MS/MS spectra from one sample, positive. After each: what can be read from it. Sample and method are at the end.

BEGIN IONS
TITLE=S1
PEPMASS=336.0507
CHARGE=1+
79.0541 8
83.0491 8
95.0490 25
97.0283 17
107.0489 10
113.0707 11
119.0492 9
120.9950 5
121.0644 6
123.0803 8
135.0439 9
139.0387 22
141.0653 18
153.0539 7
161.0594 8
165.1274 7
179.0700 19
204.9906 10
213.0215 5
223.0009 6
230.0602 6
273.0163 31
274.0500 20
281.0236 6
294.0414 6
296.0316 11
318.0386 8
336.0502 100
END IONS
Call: C13H15NNaO6S+; most likely C13H15NO6S as [M+Na]+. No structure assigned. Another ion of the same compound would help confirm this. Elutes at 34 s.
Fragment ions: 336.0502 = C13H15NNaO6S+ (precursor) | 296.0316 = C11H13NaO6S+• | 274.0500 = C12H13NNaO3S+ (loss of CH2O3) | 230.0602 = C11H13NNaOS+ | 213.0215 = C9H9O4S+ | 179.0700 = C10H11O3+ | 161.0594 = C10H9O2+ | 153.0539 = C8H9O3+ | 139.0387 = C7H7O3+ | 135.0439 = C8H7O2+ | 123.0803 = C8H11O+ | 121.0644 = C8H9O+ | 120.9950 = C3H5O3S+ | 119.0492 = C8H7O+ | 107.0489 = C7H7O+ | 97.0283 = C5H5O2+ | 95.0490 = C6H7O+ | 83.0491 = C5H7O+ | 79.0541 = C6H7+

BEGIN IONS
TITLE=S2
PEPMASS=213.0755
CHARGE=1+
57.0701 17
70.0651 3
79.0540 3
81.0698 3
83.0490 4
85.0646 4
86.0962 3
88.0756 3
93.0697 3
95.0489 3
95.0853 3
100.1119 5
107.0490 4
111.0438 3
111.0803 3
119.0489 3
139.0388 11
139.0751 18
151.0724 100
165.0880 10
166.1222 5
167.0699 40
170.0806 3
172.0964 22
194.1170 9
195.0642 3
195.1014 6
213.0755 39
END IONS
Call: C10H13O5+; most likely C10H12O5 as [M+H]+. No structure assigned. Elutes at 182 s.

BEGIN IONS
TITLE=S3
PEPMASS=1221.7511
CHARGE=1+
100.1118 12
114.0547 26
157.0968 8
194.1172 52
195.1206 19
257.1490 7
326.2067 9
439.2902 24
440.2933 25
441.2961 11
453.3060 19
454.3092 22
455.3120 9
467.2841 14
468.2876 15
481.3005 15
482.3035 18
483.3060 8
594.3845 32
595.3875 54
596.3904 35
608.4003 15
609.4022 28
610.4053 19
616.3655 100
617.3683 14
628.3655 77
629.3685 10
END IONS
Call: Fragments with one fitting formula: 157.0968 C7H13N2O2+, 114.0547 C5H8NO2+, 100.1118 C6H14N+. Elutes at 341 s.

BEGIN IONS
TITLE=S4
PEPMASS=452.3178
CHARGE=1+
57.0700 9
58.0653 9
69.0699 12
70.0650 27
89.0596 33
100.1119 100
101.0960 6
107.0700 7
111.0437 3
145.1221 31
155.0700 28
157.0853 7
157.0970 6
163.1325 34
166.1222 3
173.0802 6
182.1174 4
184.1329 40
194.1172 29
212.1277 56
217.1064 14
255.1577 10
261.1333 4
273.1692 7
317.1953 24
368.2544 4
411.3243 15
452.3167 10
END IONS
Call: Formula candidates: C26H46NO3S+ 0.58. If right, neutral C26H45NO3S, [M+H]+. Under C26H46NO3S+: fragments: 212.1277 C11H18NO3+, 194.1172 C11H16NO2+, 184.1329 C10H18NO2+, 182.1174 C10H16NO2+, 163.1325 C8H19O3+, 157.0853 C8H13O3+, 155.0700 C8H11O3+, 145.1221 C8H17O2+, 107.0700 C4H11O3+, 101.0960 C6H13O+, 100.1119 C6H14N+, 70.0650 C4H8N+, 69.0699 C5H9+, 58.0653 C3H8N+, 57.0700 C4H9+. Elutes at 592 s.

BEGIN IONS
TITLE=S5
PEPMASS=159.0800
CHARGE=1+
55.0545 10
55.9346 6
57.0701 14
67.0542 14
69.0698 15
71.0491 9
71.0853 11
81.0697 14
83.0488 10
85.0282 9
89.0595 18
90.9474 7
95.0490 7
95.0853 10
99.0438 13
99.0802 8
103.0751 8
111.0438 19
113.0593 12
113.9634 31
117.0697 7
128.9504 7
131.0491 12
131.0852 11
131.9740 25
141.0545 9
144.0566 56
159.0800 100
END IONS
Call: C11H11O+; most likely C11H10O as [M+H]+. No structure assigned. Elutes at 12 s.

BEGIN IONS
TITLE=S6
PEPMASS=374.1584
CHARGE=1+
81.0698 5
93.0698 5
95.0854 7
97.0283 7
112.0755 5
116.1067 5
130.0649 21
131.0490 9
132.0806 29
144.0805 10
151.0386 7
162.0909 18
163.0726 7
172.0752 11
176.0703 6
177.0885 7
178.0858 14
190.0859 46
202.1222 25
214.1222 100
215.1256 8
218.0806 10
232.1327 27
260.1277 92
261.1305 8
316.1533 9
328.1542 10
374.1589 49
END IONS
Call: C20H24NO6+; most likely C20H23NO6 as [M+H]+. No structure assigned. Elutes at 256 s.
Fragment ions: 374.1589 = C20H24NO6+ (precursor) | 328.1542 = C19H22NO4+ (loss of CH2O2) | 316.1533 = C18H22NO4+ (loss of C2H2O2) | 260.1277 = C15H18NO3+ | 232.1327 = C14H18NO2+ | 218.0806 = C12H12NO3+ | 214.1222 = C14H16NO+ | 202.1222 = C13H16NO+ | 190.0859 = C11H12NO2+ | 178.0858 = C10H12NO2+ | 176.0703 = C10H10NO2+ | 172.0752 = C11H10NO+ | 162.0909 = C10H12NO+ | 151.0386 = C8H7O3+ | 144.0805 = C10H10N+ | 132.0806 = C9H10N+ | 131.0490 = C9H7O+ | 130.0649 = C9H8N+ | 116.1067 = C6H14NO+ | 112.0755 = C6H10NO+ | 97.0283 = C5H5O2+ | 95.0854 = C7H11+ | 93.0698 = C7H9+ | 81.0698 = C6H9+

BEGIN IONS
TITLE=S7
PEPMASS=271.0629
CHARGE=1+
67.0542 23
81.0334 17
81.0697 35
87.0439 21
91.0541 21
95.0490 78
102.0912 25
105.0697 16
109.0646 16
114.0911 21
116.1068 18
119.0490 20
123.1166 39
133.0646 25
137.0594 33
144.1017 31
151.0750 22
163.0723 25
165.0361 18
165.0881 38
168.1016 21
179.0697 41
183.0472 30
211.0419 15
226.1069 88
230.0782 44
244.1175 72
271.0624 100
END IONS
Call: Composition C12H15O5S+; not identified further. Elutes at 171 s.
Fragment ions: 271.0624 = C12H15O5S+ (precursor) | 211.0419 = C10H11O3S+ (loss of C2H4O2) | 183.0472 = C9H11O2S+ (loss of C3H4O3) | 179.0697 = C10H11O3+ (loss of C2H4O2S) | 165.0361 = C9H9OS+ | 151.0750 = C9H11O2+ | 137.0594 = C8H9O2+ | 133.0646 = C9H9O+ | 123.1166 = C9H15+ | 119.0490 = C8H7O+ | 109.0646 = C7H9O+ | 105.0697 = C8H9+ | 95.0490 = C6H7O+ | 91.0541 = C7H7+ | 87.0439 = C4H7O2+ | 81.0697 = C6H9+ | 81.0334 = C5H5O+ | 67.0542 = C5H7+

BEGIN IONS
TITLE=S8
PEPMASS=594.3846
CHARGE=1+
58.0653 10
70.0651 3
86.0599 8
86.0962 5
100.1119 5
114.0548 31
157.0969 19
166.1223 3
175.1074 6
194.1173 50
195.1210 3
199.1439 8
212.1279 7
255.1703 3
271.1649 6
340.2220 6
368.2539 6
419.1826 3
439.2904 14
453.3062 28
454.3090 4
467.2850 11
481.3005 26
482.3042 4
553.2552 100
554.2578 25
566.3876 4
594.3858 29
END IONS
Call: C30H52N5O7+; most likely C30H51N5O7 as [M+H]+. No structure assigned. Elutes at 489 s.
Fragment ions: 594.3858 = C30H52N5O7+ (precursor) | 481.3005 = C24H41N4O6+ | 467.2850 = C23H39N4O6+ | 453.3062 = C23H41N4O5+ | 439.2904 = C22H39N4O5+ | 368.2539 = C19H34N3O4+ | 340.2220 = C17H30N3O4+ | 271.1649 = C13H23N2O4+ | 212.1279 = C11H18NO3+ | 199.1439 = C10H19N2O2+ | 194.1173 = C11H16NO2+ | 175.1074 = C7H15N2O3+ | 157.0969 = C7H13N2O2+ | 114.0548 = C5H8NO2+ | 100.1119 = C6H14N+ | 86.0962 = C5H12N+ | 86.0599 = C4H8NO+ | 58.0653 = C3H8N+
Candidates for C30H51N5O7 [M+H]+, with the chance of each: 0.10 Destruxin B, CCC(C)C1N=C(O)C2CCCN2C(=O)C(CC(C)C)OC(=O)CCN=C(O)C(C)N(C)C(=O)C(C(C)C)N(C)C1=O | 0.05 Bursaphelocide-B, CCC(C)C1N=C(O)C2CCCN2C(=O)C(C(C)CC)OC(=O)CCN=C(O)C(C)N(C)C(=O)C(C(C)C)N(C)C1=O | 0.85 none of these

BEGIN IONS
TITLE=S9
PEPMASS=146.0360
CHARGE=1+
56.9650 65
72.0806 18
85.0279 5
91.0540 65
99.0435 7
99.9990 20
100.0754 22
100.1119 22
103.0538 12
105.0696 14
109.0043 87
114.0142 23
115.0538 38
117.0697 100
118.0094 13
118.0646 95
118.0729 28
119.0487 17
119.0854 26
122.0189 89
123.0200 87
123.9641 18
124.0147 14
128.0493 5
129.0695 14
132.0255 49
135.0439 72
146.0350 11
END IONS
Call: Unassigned. Elutes at 86 s.

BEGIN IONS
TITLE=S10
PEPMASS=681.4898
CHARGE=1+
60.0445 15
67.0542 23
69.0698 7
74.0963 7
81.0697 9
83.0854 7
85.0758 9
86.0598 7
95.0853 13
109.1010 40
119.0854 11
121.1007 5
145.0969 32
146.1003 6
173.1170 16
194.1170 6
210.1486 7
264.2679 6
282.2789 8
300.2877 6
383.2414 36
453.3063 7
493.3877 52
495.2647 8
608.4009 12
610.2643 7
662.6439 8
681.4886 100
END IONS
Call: Fragments with one fitting formula: 173.1170 C9H17O3+, 145.0969 C6H13N2O2+, 121.1007 C9H13+, 119.0854 C9H11+, 109.1010 C8H13+, 95.0853 C7H11+, 86.0598 C4H8NO+, 85.0758 C4H9N2+, 83.0854 C6H11+, 81.0697 C6H9+, 74.0963 C4H12N+, 69.0698 C5H9+, 67.0542 C5H7+, 60.0445 C2H6NO+. Formula candidates: C35H65N6O7+ 0.13. Elutes at 590 s.

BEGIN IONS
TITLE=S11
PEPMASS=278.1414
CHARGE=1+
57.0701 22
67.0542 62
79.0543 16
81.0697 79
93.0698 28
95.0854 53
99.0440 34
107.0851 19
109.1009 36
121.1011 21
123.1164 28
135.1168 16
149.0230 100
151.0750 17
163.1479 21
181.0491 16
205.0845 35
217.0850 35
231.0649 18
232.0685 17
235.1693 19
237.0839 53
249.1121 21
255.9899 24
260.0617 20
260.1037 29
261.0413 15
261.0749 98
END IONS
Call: Ion formula probably C12H24NO4S+. Elutes at 78 s.

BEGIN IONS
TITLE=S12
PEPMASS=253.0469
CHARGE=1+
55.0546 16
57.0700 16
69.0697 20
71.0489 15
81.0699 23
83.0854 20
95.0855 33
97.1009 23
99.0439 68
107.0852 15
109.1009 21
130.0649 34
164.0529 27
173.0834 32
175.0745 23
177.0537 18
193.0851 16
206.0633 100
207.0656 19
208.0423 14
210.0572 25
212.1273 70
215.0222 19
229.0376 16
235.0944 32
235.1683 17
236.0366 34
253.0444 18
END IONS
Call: Fragments with one fitting formula: 99.0439 C5H7O2+, 97.1009 C7H13+, 95.0855 C7H11+, 83.0854 C6H11+, 81.0699 C6H9+, 71.0489 C4H7O+, 69.0697 C5H9+, 57.0700 C4H9+, 55.0546 C4H7+. Elutes at 68 s.

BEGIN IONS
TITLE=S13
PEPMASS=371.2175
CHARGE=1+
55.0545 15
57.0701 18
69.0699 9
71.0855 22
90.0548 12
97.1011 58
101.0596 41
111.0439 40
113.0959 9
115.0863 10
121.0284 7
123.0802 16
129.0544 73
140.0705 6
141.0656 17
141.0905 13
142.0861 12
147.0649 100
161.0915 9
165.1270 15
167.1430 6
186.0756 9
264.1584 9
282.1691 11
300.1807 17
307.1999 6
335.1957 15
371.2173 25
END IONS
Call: Ion formula probably C18H31N2O6+. Another ion of the same compound would help confirm this. Elutes at 117 s.
Fragment ions: 371.2173 = C18H31N2O6+ (precursor) | 335.1957 = C18H27N2O4+ (loss of 2 H2O) | 300.1807 = C15H26NO5+ (loss of C3H5NO) | 282.1691 = C15H24NO4+ (loss of C3H7NO2) | 264.1584 = C15H22NO3+ | 186.0756 = C8H12NO4+ | 167.1430 = C11H19O+ | 165.1270 = C11H17O+ | 161.0915 = C6H13N2O3+ | 147.0649 = C6H11O4+ | 142.0861 = C7H12NO2+ | 141.0905 = C8H13O2+ | 141.0656 = C6H9N2O2+ | 140.0705 = C7H10NO2+ | 129.0544 = C6H9O3+ | 123.0802 = C8H11O+ | 121.0284 = C7H5O2+ | 115.0863 = C5H11N2O+ | 113.0959 = C7H13O+ | 111.0439 = C6H7O2+ | 101.0596 = C5H9O2+ | 97.1011 = C7H13+ | 90.0548 = C3H8NO2+ | 71.0855 = C5H11+ | 69.0699 = C5H9+ | 57.0701 = C4H9+ | 55.0545 = C4H7+

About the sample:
Source: Alternaria
Acquired on: Q Exactive
Time: 3 weeks
Material: fungal culture extract
Extract: ethyl acetate
Method: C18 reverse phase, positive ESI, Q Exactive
Dataset: Chemical and Genetic Fungal Diversity
Tags: LCMS, ALTERNARIA
